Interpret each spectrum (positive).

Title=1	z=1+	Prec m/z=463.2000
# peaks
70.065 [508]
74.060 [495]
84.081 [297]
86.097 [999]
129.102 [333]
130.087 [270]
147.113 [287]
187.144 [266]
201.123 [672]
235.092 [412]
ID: Small ions: 147.113 C6H15N2O2+, 130.087 C6H12NO2+, 129.102 C6H13N2O+, 86.097 C5H12N+, 84.081 C5H10N+, 74.060 C3H8NO+, 70.065 C4H8N+. Tentative formulas, best first: C22H31N4O5S+, score 0.42. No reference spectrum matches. Elutes at 35 s.

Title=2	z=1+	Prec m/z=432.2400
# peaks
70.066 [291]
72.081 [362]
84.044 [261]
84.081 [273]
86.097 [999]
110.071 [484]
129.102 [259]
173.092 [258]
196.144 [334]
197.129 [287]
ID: Small ions: 173.092 C7H13N2O3+, 129.102 C6H13N2O+, 110.071 C5H8N3+, 86.097 C5H12N+, 84.081 C5H10N+, 84.044 C4H6NO+, 72.081 C4H10N+, 70.066 C4H8N+. Formula: undetermined. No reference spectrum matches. Elutes at 34 s.

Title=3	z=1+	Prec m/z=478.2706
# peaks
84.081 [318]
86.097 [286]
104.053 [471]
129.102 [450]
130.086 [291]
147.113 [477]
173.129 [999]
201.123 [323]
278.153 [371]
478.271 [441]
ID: C20H40N5O6S+; most likely C20H39N5O6S as [M+H]+. No structure assigned. Elutes at 31 s.
Peak formulas, by exact mass: 84.081 C5H10N+; 86.097 C5H12N+; 104.053 C4H10NS+; 129.102 C6H13N2O+; 130.086 C6H12NO2+; 147.113 C6H15N2O2+; 173.129 C8H17N2O2+; 201.123 C9H17N2O3+; 278.153 C11H24N3O3S+; 478.271 precursor
Structure candidates for C20H39N5O6S [M+H]+, most likely first: CCC(C)C(NC(=O)C(N)CO)C(=O)NC(CCSC)C(=O)NC(CCCCN)C(=O)O (in silico): 0.06; CSCCC(NC(=O)C(CC(C)C)NC(=O)C(N)CO)C(=O)NC(CCCCN)C(=O)O (in silico): 0.04; not listed: 0.90

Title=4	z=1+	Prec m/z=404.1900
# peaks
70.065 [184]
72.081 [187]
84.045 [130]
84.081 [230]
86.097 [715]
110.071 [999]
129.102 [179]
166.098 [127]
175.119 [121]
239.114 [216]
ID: Small ions: 166.098 C8H12N3O+, 129.102 C6H13N2O+, 110.071 C5H8N3+, 86.097 C5H12N+, 84.081 C5H10N+, 84.045 C4H6NO+, 72.081 C4H10N+, 70.065 C4H8N+. Tentative formulas, best first: C17H27N5NaO5+, score 0.17. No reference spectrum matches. Elutes at 33 s.

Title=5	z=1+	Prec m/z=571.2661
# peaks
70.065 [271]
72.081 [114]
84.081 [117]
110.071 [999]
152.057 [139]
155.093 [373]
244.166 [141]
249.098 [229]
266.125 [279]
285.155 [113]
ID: [M+H]+ of C23H38N8O7S; probably CSCCC(NC(=O)C(NC(=O)CNC(=O)C(CCC(N)=O)NC(=O)C(N)Cc1cnc[nH]1)C(C)C)C(=O)O or a near isomer. Elutes at 34 s.
Peak formulas, by exact mass: 70.065 C4H8N+; 72.081 C4H10N+; 84.081 C5H10N+; 110.071 C5H8N3+; 152.057 C5H6N5O+; 155.093 C6H11N4O+; 244.166 C11H22N3O3+; 249.098 C11H13N4O3+; 266.125 C11H16N5O3+; 285.155 C12H21N4O4+
Structure candidates for C23H38N8O7S [M+H]+, most likely first: CSCCC(NC(=O)C(NC(=O)CNC(=O)C(CCC(N)=O)NC(=O)C(N)Cc1cnc[nH]1)C(C)C)C(=O)O: 0.72; not listed: 0.28

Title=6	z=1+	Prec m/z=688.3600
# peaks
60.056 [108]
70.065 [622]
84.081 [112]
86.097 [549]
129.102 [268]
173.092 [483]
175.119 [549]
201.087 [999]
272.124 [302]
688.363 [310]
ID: Small ions: 173.092 C7H13N2O3+, 129.102 C6H13N2O+, 86.097 C5H12N+, 84.081 C5H10N+, 70.065 C4H8N+. Formula: undetermined. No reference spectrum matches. Elutes at 32 s.

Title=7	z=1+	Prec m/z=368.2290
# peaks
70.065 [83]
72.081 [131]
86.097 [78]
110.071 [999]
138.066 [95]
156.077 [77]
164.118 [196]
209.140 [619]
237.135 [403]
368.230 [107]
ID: C17H30N5O4+; most likely C17H29N5O4 as [M+H]+. No structure assigned. Elutes at 34 s.
Peak formulas, by exact mass: 70.065 C4H8N+; 72.081 C4H10N+; 86.097 C5H12N+; 110.071 C5H8N3+; 138.066 C6H8N3O+; 156.077 C6H10N3O2+; 164.118 C9H14N3+; 209.140 C10H17N4O+; 237.135 C11H17N4O2+; 368.230 precursor
Structure candidates for C17H29N5O4 [M+H]+, most likely first: CCC(C)C(NC(=O)C(NC(=O)C(N)Cc1cnc[nH]1)C(C)C)C(=O)O: 0.17; CC(C)CC(NC(=O)C(NC(=O)C(N)Cc1cnc[nH]1)C(C)C)C(=O)O: 0.06; not listed: 0.77

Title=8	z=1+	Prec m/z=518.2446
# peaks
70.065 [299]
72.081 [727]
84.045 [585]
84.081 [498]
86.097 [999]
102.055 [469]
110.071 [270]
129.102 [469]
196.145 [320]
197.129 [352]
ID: Tentative composition C21H36N5O10+. A better scan would help confirm this. Elutes at 36 s.
Peak formulas, by exact mass: 70.065 C4H8N+; 72.081 C4H10N+; 84.045 C4H6NO+; 84.081 C5H10N+; 86.097 C5H12N+; 102.055 C4H8NO2+; 110.071 C5H8N3+; 129.102 C6H13N2O+; 196.145 C10H18N3O+; 197.129 C10H17N2O2+

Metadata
Sample origin: Mus musculus
Acquired on: Q Exactive
Preparation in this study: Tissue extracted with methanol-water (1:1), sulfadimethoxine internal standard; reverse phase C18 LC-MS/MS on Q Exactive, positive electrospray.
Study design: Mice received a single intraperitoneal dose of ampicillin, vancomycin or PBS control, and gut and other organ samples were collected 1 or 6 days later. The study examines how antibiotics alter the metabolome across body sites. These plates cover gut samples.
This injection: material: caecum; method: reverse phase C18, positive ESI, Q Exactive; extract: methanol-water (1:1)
Title: ABX 3D Mouse Plates 1-16
Accession: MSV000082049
